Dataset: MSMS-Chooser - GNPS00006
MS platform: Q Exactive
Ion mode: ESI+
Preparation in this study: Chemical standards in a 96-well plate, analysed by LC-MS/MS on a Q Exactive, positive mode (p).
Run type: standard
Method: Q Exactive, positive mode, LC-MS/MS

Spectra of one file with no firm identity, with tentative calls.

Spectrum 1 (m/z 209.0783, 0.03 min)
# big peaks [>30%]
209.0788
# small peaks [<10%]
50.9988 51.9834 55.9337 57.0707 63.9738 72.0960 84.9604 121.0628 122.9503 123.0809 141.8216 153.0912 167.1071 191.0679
Tentative composition C9H14NaO4+. The call may need more than this one scan.

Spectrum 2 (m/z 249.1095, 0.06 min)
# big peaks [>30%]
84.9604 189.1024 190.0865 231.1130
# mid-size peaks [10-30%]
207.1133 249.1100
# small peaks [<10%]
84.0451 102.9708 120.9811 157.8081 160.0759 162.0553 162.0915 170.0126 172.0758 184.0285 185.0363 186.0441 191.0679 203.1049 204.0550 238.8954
Tentative composition C12H18NaO4+. The call may need more than this one scan. Much of the strong signal is not assigned to this ion.

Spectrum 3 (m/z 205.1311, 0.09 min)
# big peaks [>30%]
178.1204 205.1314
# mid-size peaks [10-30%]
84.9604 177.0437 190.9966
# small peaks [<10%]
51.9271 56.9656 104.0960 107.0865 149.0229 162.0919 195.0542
Tentative composition C10H18N2NaO+. Confidence 0.68.
Assigned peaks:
- 205.1314 precursor
- 178.1204 C9H17NNaO+
- 107.0865 C8H11+

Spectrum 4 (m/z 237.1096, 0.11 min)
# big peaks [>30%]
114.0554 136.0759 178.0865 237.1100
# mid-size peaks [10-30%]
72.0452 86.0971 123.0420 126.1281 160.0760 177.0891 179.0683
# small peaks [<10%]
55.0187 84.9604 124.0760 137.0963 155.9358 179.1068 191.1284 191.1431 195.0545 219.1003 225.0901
Neutral losses: C2H4O2 to 177.0891. By mass alone: 114.0554 C5H8NO2+.

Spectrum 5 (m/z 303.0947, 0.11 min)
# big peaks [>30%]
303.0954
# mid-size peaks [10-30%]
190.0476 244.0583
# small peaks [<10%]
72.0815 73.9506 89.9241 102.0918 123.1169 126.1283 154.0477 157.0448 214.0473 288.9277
Tentative composition C13H16N2NaO5+. Confidence 0.64.
Assigned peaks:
- 303.0954 precursor
- 244.0583 C11H11NNaO4+
- 214.0473 C10H9NNaO3+
- 190.0476 C8H9NNaO3+
- 154.0477 C5H9NNaO3+
- 123.1169 C9H15+
- 102.0918 C5H12NO+
- 72.0815 C4H10N+

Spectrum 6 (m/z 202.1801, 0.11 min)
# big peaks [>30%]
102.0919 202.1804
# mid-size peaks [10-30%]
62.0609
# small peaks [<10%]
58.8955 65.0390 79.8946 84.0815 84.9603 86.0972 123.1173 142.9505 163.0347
Likely 4-Hydroxy-1-(2-hydroxyethyl)-2,2,6,6-tetramethylpiperidine, CC1(C)CC(O)CC(C)(C)N1CCO (C11H23NO2, [M+H]+). Confidence 0.76.
Assigned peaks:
- 202.1804 precursor
- 123.1173 C9H15+
- 102.0919 C5H12NO+
- 84.0815 C5H10N+ tetrahydropyridinium (piperidine type)
- 62.0609 C2H8NO+
Candidates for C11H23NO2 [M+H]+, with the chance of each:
- 4-Hydroxy-1-(2-hydroxyethyl)-2,2,6,6-tetramethylpiperidine, CC1(C)CC(O)CC(C)(C)N1CCO (0.76)
- 1-(2-hydroxyethyl)-2,2,5,6-tetramethylpiperidin-4-ol, CC1C(O)CC(C)(C)N(CCO)C1C (0.04)
- 1-(2-hydroxyethyl)-2,2,5,5-tetramethylpiperidin-4-ol, CC1(C)CN(CCO)C(C)(C)CC1O (0.04)
- other (0.16)

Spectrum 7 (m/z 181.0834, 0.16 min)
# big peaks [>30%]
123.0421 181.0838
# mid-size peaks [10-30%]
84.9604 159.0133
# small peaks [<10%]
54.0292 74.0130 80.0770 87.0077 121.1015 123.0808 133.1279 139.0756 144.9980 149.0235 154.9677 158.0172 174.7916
Tentative composition C8H14NaO3+. Confidence 0.87.
Assigned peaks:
- 181.0838 precursor
- 123.0808 C8H11O+
- 123.0421 C5H8NaO2+
Candidates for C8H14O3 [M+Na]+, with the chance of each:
- 1-hydroxypropyl 2-methylbut-2-enoate, CC=C(C)C(=O)OC(O)CC (0.27)
- 4-hydroxy-4-methylheptane-2,6-dione, CC(=O)CC(C)(O)CC(C)=O (0.09)
- 1-hydroxypropyl 3-methylbut-2-enoate, CCC(O)OC(=O)C=C(C)C (0.07)
- 6-hydroxy-6-methylheptane-2,4-dione, CC(=O)CC(=O)CC(C)(C)O (0.06)
- other (0.51)

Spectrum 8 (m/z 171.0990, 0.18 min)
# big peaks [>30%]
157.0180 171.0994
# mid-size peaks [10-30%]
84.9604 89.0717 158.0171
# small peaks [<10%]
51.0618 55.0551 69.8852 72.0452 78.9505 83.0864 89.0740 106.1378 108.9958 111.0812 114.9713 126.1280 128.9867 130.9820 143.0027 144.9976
Unknown.

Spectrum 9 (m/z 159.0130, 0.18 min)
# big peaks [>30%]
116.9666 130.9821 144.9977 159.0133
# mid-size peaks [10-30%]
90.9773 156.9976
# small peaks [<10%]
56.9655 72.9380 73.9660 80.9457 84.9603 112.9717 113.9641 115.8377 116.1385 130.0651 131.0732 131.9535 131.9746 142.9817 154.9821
Likely inorganic or metal-containing ion. Confidence 0.80.

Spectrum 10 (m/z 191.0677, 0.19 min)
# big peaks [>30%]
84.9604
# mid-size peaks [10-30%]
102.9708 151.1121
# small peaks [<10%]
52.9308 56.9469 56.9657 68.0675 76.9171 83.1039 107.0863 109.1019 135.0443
Composition C9H12NaO3+; not identified further. Another ion of the same compound would help confirm this. Much of the strong signal is not assigned to this ion.

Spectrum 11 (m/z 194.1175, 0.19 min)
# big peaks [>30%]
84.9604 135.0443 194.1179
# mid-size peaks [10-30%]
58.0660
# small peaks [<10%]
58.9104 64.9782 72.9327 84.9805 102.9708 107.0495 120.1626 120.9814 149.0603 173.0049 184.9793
[M]+ of C11H16NO2; best candidate, uncertain: (4-carboxyphenyl)methyl-trimethylazanium, C[N+](C)(C)Cc1ccc(C(=O)O)cc1. Confidence 0.53.
Assigned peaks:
- 194.1179 precursor
- 135.0443 C8H7O2+
- 107.0495 C7H7O+
- 58.0660 C3H8N+
Candidates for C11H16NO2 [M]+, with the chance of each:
- (4-carboxyphenyl)methyl-trimethylazanium, C[N+](C)(C)Cc1ccc(C(=O)O)cc1 (0.53)
- (3-carboxyphenyl)methyl-trimethylazanium, C[N+](C)(C)Cc1cccc(C(=O)O)c1 (0.05)
- other (0.42)

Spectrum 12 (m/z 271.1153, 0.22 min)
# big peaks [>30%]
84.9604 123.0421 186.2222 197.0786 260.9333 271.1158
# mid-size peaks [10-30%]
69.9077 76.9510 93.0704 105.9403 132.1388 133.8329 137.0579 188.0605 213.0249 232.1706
Tentative composition C11H20NaO6+. The call may need more than this one scan.

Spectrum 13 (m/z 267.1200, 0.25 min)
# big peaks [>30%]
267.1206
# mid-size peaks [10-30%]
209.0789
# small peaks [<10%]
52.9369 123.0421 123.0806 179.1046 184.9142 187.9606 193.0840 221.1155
C12H20NaO5+; most likely C12H20O5 as [M+Na]+. No structure assigned. Confidence 0.71.
Assigned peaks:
- 267.1206 precursor
- 221.1155 C11H18NaO3+
- 209.0789 C9H14NaO4+
- 193.0840 C9H14NaO3+
- 179.1046 C9H16NaO2+
- 123.0806 C8H11O+
- 123.0421 C5H8NaO2+

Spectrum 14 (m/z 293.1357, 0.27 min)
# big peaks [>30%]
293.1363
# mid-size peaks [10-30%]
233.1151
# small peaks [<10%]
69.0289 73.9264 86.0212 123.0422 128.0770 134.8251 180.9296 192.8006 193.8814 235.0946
Tentative composition C14H22NaO5+.

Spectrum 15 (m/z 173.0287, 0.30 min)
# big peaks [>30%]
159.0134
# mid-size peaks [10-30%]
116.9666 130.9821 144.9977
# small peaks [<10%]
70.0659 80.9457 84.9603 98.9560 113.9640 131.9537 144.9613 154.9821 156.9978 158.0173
Likely magnesium adduct ion: MgC4H6N4ONa+. Confidence 0.83.
